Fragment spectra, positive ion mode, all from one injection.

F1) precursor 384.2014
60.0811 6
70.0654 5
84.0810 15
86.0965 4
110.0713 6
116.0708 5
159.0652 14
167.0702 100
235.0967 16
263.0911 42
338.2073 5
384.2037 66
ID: Tentative composition C19H30NO7+. Retention 158 s.
Assigned peaks: 60.0811: C3H10N+; 70.0654: C4H8N+; 84.0810: C5H10N+; 86.0965: C5H12N+; 116.0708: C5H10NO2+; 159.0652: C7H11O4+; 167.0702: C9H11O3+; 235.0967: C13H15O4+; 384.2037: C19H30NO7+ (precursor)

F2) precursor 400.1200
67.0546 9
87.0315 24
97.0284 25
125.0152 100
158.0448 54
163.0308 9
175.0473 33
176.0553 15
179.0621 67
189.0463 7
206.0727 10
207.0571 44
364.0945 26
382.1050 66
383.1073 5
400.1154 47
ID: Tentative composition C15H23NNaO10+. Another ion of the same compound would help confirm this. Retention 156 s.

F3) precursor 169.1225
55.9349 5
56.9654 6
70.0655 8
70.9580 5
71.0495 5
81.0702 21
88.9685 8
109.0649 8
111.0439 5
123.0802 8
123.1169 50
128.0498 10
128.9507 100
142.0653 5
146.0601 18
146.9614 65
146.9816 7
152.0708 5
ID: Ion C10H17O2+, likely [M+H]+ of C10H16O2; structure open. Some main peaks are unassigned, so the spectrum may be mixed. Retention 149 s.

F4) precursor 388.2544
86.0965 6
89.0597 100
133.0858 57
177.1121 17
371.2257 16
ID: [M+NH4]+ of C16H34O9, probably Octaethylene glycol, OCCOCCOCCOCCOCCOCCOCCOCCO. Class: Organooxygen compounds. Retention 149 s.
Assigned peaks: 89.0597: C4H9O2+ (piece *CCOCCO); 133.0858: C6H13O3+ (piece *CCOCCOCCO); 177.1121: C8H17O4+ (piece *CCOCCOCCOCCO)
Ranked candidates for C16H34O9 [M+NH4]+: Octaethylene glycol, OCCOCCOCCOCCOCCOCCOCCOCCO (90%); other (10%)

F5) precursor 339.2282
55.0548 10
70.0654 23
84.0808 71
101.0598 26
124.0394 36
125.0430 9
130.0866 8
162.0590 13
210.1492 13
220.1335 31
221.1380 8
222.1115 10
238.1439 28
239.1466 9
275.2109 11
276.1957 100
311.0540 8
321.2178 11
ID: Tentative composition C18H31N2O4+. Retention 149 s.
Assigned peaks: 55.0548: C4H7+; 70.0654: C4H8N+; 84.0808: C5H10N+; 101.0598: C5H9O2+; 124.0394: C6H6NO2+; 130.0866: C6H12NO2+; 210.1492: C12H20NO2+; 220.1335: C13H18NO2+; 222.1115: C12H16NO3+; 238.1439: C13H20NO3+; 275.2109: C17H27N2O+ loss of CH2O2 + H2O; 276.1957: C17H26NO2+ loss of CH5NO2; 321.2178: C18H29N2O3+ loss of H2O
Ranked candidates for C18H30N2O4 [M+H]+: NC(CCCCn1cccc1CCCCCCCC(=O)O)C(=O)O (in silico) (16%); other (84%)

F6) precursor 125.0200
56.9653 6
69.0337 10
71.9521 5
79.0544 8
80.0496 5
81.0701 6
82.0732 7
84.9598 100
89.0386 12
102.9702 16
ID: Reads as inorganic or metal-containing ion. Retention 147 s.

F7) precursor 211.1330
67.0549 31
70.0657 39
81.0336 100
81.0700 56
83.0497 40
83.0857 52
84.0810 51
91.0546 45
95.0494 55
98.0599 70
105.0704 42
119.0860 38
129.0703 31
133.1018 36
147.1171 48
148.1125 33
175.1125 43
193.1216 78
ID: Losses from the precursor: H2O to 193.1216, 2 H2O to 175.1125, CH2O2 + H2O to 147.1171. Fragments with one fitting formula: 148.1125 C10H14N+, 147.1171 C11H15+, 133.1018 C10H13+, 119.0860 C9H11+, 105.0704 C8H9+, 95.0494 C6H7O+, 91.0546 C7H7+, 83.0857 C6H11+, 83.0497 C5H7O+, 81.0700 C6H9+, 81.0336 C5H5O+, 67.0549 C5H7+. Retention 148 s.

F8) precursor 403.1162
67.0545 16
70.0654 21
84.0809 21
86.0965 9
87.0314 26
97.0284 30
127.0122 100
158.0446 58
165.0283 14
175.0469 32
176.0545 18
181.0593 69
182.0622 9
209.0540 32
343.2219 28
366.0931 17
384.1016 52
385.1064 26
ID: Losses from the precursor: H2O to 385.1064. Fragments with one fitting formula: 97.0284 C5H5O2+, 86.0965 C5H12N+, 84.0809 C5H10N+, 70.0654 C4H8N+, 67.0545 C5H7+. Retention 157 s.

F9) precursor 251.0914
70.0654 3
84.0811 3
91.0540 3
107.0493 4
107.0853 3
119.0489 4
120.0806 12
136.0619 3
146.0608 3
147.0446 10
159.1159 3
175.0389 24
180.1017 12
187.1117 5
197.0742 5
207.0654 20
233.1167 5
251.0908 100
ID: Losses from the precursor: C5H8O4 to 119.0489. Fragments with one fitting formula: 120.0806 C8H10N+, 107.0853 C8H11+, 107.0493 C7H7O+, 91.0540 C7H7+, 84.0811 C5H10N+, 70.0654 C4H8N+. Retention 146 s.

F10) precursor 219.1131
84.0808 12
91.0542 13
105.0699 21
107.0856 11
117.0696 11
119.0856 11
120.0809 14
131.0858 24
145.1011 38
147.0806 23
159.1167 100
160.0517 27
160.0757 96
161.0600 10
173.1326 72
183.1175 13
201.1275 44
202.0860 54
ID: Tentative composition C12H15N2O2+. Retention 150 s.
Assigned peaks: 84.0808: C5H10N+; 91.0542: C7H7+; 105.0699: C8H9+; 107.0856: C8H11+; 117.0696: C9H9+; 119.0856: C9H11+; 120.0809: C8H10N+ loss of C4H5NO2; 131.0858: C10H11+ loss of C2H4N2O2; 145.1011: C11H13+ loss of CH2N2O2; 147.0806: C10H11O+ loss of C2H4N2O; 160.0517: C10H8O2+•; 160.0757: C10H10NO+ loss of C2H5NO; 161.0600: C10H9O2+ loss of C2H6N2; 202.0860: C12H12NO2+ loss of NH3

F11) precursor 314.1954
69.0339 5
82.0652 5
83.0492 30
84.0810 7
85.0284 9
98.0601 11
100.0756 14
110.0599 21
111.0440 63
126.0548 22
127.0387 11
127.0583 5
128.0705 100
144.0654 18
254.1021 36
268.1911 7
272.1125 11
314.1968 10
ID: Tentative composition C16H28NO5+. Another ion of the same compound would help confirm this. Retention 163 s.
Assigned peaks: 69.0339: C4H5O+; 82.0652: C5H8N+; 83.0492: C5H7O+; 84.0810: C5H10N+; 85.0284: C4H5O2+; 98.0601: C5H8NO+; 100.0756: C5H10NO+; 110.0599: C6H8NO+; 111.0440: C6H7O2+; 126.0548: C6H8NO2+; 127.0387: C6H7O3+; 128.0705: C6H10NO2+; 144.0654: C6H10NO3+; 268.1911: C15H26NO3+ loss of CH2O2; 314.1968: C16H28NO5+ (precursor)

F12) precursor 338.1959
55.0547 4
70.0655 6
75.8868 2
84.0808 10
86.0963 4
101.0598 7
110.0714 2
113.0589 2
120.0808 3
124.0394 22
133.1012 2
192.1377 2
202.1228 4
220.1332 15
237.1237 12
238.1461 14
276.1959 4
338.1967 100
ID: Tentative composition C18H28NO5+. This scan alone may not settle the call. Retention 150 s.
Assigned peaks: 55.0547: C4H7+; 70.0655: C4H8N+; 84.0808: C5H10N+; 86.0963: C5H12N+; 101.0598: C5H9O2+; 113.0589: C6H9O2+; 120.0808: C8H10N+; 124.0394: C6H6NO2+; 133.1012: C10H13+; 192.1377: C12H18NO+; 202.1228: C13H16NO+; 220.1332: C13H18NO2+; 276.1959: C17H26NO2+ loss of CH2O3; 338.1967: C18H28NO5+ (precursor)
Ranked candidates for C18H27NO5 [M+H]+: Neosarranicine, CC=C(C)C(=O)OC1CCN2CCC(COC(=O)C(=CC)CO)C12 (14%); 3,6-tigloyloxy-7-hydroxytropane, CC=C(C)C(=O)OC1CC2C(O)C(OC(=O)C(C)=CC)C(C1)N2C (6%); other (80%)

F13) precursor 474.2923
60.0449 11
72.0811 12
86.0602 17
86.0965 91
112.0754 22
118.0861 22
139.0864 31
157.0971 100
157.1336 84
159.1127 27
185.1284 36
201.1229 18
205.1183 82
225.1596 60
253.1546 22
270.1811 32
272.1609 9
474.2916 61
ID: Ion C21H40N5O7+, likely [M+H]+ of C21H39N5O7; structure open. Retention 166 s.
Assigned peaks: 60.0449: C2H6NO+; 72.0811: C4H10N+; 86.0602: C4H8NO+; 86.0965: C5H12N+; 112.0754: C6H10NO+; 118.0861: C5H12NO2+; 139.0864: C7H11N2O+; 157.0971: C7H13N2O2+; 157.1336: C8H17N2O+; 159.1127: C7H15N2O2+; 185.1284: C9H17N2O2+; 201.1229: C9H17N2O3+; 205.1183: C8H17N2O4+; 225.1596: C12H21N2O2+; 253.1546: C13H21N2O3+; 270.1811: C13H24N3O3+; 272.1609: C12H22N3O4+; 474.2916: C21H40N5O7+ (precursor)

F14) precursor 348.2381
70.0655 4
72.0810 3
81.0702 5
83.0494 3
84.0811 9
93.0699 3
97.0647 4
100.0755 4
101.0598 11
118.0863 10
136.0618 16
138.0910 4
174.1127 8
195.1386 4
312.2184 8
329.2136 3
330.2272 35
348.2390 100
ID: Ion C17H34NO6+, likely [M+H]+ of C17H33NO6; structure open. Retention 162 s.
Assigned peaks: 70.0655: C4H8N+; 72.0810: C4H10N+; 81.0702: C6H9+; 83.0494: C5H7O+; 84.0811: C5H10N+; 93.0699: C7H9+; 97.0647: C6H9O+; 100.0755: C5H10NO+; 101.0598: C5H9O2+; 118.0863: C5H12NO2+; 138.0910: C8H12NO+; 174.1127: C8H16NO3+; 330.2272: C17H32NO5+ loss of H2O; 348.2390: C17H34NO6+ (precursor)

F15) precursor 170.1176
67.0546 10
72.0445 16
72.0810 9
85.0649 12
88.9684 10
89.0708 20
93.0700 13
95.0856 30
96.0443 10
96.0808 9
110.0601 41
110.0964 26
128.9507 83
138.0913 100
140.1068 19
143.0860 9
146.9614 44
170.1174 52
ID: Ion C9H16NO2+, likely [M+H]+ of C9H15NO2; structure open. Retention 154 s.
Assigned peaks: 67.0546: C5H7+; 72.0445: C3H6NO+ loss of C6H10O; 72.0810: C4H10N+ loss of C5H6O2; 85.0649: C5H9O+ loss of C4H7NO; 93.0700: C7H9+ loss of C2H7NO2; 95.0856: C7H11+ loss of C2H5NO2; 96.0443: C5H6NO+ loss of C4H10O; 96.0808: C6H10N+ loss of C3H6O2; 110.0601: C6H8NO+ loss of C3H8O; 110.0964: C7H12N+ loss of C2H4O2; 138.0913: C8H12NO+ loss of CH4O; 140.1068: C8H14NO+ loss of CH2O; 170.1174: C9H16NO2+ (precursor)

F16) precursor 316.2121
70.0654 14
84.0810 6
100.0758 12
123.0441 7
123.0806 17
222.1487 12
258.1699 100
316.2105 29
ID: Tentative composition C16H30NO5+. Retention 153 s.
Assigned peaks: 70.0654: C4H8N+; 84.0810: C5H10N+; 100.0758: C5H10NO+; 123.0441: C7H7O2+; 123.0806: C8H11O+; 222.1487: C13H20NO2+ loss of C3H10O3; 258.1699: C13H24NO4+ loss of C3H6O; 316.2105: C16H30NO5+ (precursor)

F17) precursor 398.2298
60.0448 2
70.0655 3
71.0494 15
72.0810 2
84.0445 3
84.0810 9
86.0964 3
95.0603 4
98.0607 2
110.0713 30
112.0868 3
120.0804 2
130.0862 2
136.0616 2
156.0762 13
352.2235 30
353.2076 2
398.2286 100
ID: Tentative composition C19H32N3O6+. Retention 152 s.
Assigned peaks: 60.0448: C2H6NO+; 70.0655: C4H8N+; 71.0494: C4H7O+; 72.0810: C4H10N+; 84.0445: C4H6NO+; 84.0810: C5H10N+; 86.0964: C5H12N+; 95.0603: C5H7N2+; 98.0607: C5H8NO+; 110.0713: C5H8N3+; 112.0868: C5H10N3+; 120.0804: C8H10N+; 130.0862: C6H12NO2+; 156.0762: C6H10N3O2+; 352.2235: C18H30N3O4+ loss of CH2O2; 353.2076: C18H29N2O5+ loss of CH3NO; 398.2286: C19H32N3O6+ (precursor)

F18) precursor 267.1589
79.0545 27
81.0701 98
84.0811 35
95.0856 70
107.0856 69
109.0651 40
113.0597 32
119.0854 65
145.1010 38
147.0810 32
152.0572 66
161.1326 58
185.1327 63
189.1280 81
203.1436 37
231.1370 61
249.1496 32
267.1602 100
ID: Losses from the precursor: H2O to 249.1496, 2 H2O to 231.1370, CH2O2 + H2O to 203.1436. Fragments with one fitting formula: 161.1326 C12H17+, 145.1010 C11H13+, 119.0854 C9H11+, 113.0597 C6H9O2+, 109.0651 C7H9O+, 107.0856 C8H11+, 95.0856 C7H11+, 84.0811 C5H10N+, 81.0701 C6H9+, 79.0545 C6H7+. Retention 148 s.

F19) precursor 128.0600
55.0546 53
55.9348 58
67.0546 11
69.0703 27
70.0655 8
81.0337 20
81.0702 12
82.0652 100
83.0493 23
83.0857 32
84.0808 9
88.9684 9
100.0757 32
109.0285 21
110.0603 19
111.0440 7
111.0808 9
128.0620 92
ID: Fragments with one fitting formula: 83.0493 C5H7O+, 82.0652 C5H8N+, 81.0337 C5H5O+, 70.0655 C4H8N+, 67.0546 C5H7+, 55.0546 C4H7+. Retention 163 s.

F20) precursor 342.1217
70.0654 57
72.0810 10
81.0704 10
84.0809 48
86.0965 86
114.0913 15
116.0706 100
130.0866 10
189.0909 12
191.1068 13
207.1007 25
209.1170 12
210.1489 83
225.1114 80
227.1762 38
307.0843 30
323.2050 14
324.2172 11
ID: Tentative composition C12H24NO8S+. This scan alone may not settle the call. Retention 159 s.
Assigned peaks: 81.0704: C6H9+; 307.0843: C12H19O7S+ loss of H2O + NH3

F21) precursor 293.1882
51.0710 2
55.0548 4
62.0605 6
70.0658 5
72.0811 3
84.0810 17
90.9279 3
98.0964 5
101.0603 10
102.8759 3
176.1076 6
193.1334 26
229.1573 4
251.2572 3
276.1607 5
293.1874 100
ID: Losses from the precursor: NH3 to 276.1607. Fragments with one fitting formula: 101.0603 C5H9O2+, 98.0964 C6H12N+, 84.0810 C5H10N+, 72.0811 C4H10N+, 62.0605 C2H8NO+, 55.0548 C4H7+. Retention 151 s.

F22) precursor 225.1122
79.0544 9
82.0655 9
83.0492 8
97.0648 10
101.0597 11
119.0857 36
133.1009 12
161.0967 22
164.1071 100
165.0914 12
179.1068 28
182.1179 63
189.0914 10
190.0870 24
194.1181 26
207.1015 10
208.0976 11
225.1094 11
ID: Ion formula C12H17O4+; adduct and structure open. This scan alone may not settle the call. Some main peaks are unassigned, so the spectrum may be mixed. Retention 164 s.

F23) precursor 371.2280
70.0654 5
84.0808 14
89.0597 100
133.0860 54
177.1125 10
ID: Fragments with one fitting formula: 133.0860 C6H13O3+, 89.0597 C4H9O2+, 84.0808 C5H10N+. Retention 149 s.

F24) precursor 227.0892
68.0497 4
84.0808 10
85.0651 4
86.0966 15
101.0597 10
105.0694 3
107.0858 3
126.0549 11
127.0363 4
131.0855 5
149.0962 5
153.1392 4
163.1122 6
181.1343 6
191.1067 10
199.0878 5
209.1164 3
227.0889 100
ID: Fragments with one fitting formula: 105.0694 C8H9+, 101.0597 C5H9O2+, 85.0651 C5H9O+, 84.0808 C5H10N+, 68.0497 C4H6N+. Retention 154 s.

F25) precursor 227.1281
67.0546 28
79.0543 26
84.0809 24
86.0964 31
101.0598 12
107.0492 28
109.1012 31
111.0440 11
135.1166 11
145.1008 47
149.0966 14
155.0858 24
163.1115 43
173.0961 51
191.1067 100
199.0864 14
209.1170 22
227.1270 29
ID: Losses from the precursor: H2O to 209.1170, 2 H2O to 191.1067, 3 H2O to 173.0961, CH2O2 + H2O to 163.1115. Fragments with one fitting formula: 163.1115 C11H15O+, 149.0966 C10H13O+, 135.1166 C10H15+, 111.0440 C6H7O2+, 109.1012 C8H13+, 107.0492 C7H7O+, 101.0598 C5H9O2+, 86.0964 C5H12N+, 84.0809 C5H10N+, 79.0543 C6H7+, 67.0546 C5H7+. Retention 152 s.

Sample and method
Species: Mus musculus
Instrument: Q Exactive
Study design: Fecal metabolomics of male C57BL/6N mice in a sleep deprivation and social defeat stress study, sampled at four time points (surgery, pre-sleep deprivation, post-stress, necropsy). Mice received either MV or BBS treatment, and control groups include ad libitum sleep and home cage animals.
Sleep: ad libitum
Time: surgery
Treatment: BBS (control)
Extract: methanol-water (1:1)
Strain: C57BL/6N
Method: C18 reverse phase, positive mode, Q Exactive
Material: stool
Latitude and longitude as deposited: 42.06 N, 87.67 W
Study: ONR Primary - Stool
